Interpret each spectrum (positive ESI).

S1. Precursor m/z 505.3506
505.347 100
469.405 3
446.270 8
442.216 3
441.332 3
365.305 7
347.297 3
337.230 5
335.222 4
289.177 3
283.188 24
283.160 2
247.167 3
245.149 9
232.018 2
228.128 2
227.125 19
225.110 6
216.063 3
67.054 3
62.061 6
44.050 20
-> Mass differences fit CH2O2 + H2O to 441.332. By mass alone: 67.054 C5H7+, 62.061 C2H8NO+, 44.050 C2H6N+.

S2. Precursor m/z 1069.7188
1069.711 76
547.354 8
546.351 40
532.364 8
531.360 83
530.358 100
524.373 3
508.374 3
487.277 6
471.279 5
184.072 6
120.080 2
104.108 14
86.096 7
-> Ion formula probably C52H108N2NaO14P2+. Another ion of the same compound would help confirm this. Some main peaks are unassigned, so the spectrum may be mixed.

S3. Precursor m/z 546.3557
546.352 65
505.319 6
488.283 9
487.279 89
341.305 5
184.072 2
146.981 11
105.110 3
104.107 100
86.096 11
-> C26H54NNaO7P+; most likely C26H54NO7P as [M+Na]+. No structure assigned. (p = 0.97).
Annotated peaks: 546.352 C26H54NNaO7P+ precursor | 487.279 C23H45NaO7P+ (loss of C3H9N) | 341.305 C21H41O3+ | 146.981 C2H5NaO4P+ | 104.107 C5H14NO+ | 86.096 C5H12N+

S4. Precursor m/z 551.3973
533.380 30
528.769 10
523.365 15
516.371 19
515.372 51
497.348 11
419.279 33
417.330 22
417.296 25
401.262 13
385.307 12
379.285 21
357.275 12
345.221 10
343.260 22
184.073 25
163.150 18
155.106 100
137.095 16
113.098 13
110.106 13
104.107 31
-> Mass differences fit C2H4 to 523.365. By mass alone: 104.107 C5H14NO+.

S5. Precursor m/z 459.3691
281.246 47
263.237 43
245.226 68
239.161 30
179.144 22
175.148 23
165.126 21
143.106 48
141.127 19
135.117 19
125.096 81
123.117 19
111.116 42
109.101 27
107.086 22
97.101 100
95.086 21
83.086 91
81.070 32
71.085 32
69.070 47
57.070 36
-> Ion formula probably C26H51O6+. (p = 0.69).
Annotated peaks: 281.246 C18H33O2+ | 245.226 C18H29+ | 175.148 C13H19+ | 143.106 C8H15O2+ | 141.127 C9H17O+ | 135.117 C10H15+ | 125.096 C8H13O+ | 123.117 C9H15+ | 111.116 C8H15+ | 109.101 C8H13+ | 107.086 C8H11+ | 97.101 C7H13+ | 95.086 C7H11+ | 83.086 C6H11+ | 81.070 C6H9+ | 71.085 C5H11+ | 69.070 C5H9+ | 57.070 C4H9+

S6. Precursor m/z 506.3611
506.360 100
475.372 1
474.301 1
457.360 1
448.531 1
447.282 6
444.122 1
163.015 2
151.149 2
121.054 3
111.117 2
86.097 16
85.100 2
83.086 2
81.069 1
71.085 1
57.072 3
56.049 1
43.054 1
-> Ion formula probably C26H53NO6P+. (p = 0.76).
Annotated peaks: 506.360 C26H53NO6P+ precursor | 163.015 C5H8O4P+ | 111.117 C8H15+ | 86.097 C5H12N+ | 83.086 C6H11+ | 81.069 C6H9+ | 56.049 C3H6N+ | 43.054 C3H7+

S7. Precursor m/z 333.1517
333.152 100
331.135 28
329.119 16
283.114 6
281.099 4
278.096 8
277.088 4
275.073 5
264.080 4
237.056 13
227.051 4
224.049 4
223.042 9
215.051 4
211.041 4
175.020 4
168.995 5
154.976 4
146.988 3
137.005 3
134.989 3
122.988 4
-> Mass differences fit C4H8 to 277.088.

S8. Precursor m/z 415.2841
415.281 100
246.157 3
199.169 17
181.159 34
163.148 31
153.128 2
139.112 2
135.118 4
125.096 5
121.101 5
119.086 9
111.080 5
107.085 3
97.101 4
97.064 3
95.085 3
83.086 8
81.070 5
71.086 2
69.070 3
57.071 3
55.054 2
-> Ion formula probably C24H40NaO4+. Another ion of the same compound would help confirm this. (p = 0.83).
Annotated peaks: 415.281 C24H40NaO4+ precursor | 199.169 C12H23O2+ | 181.159 C12H21O+ | 163.148 C12H19+ | 139.112 C9H15O+ | 125.096 C8H13O+ | 121.101 C9H13+ | 119.086 C9H11+ | 111.080 C7H11O+ | 107.085 C8H11+ | 97.101 C7H13+ | 97.064 C6H9O+ | 95.085 C7H11+ | 83.086 C6H11+ | 81.070 C6H9+ | 71.086 C5H11+ | 69.070 C5H9+ | 57.071 C4H9+ | 55.054 C4H7+

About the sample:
Sample origin: Homo sapiens
Acquired on: 6545 Q-TOF LC/MS
Sample metadata: dose: 40 uL injection
Dataset: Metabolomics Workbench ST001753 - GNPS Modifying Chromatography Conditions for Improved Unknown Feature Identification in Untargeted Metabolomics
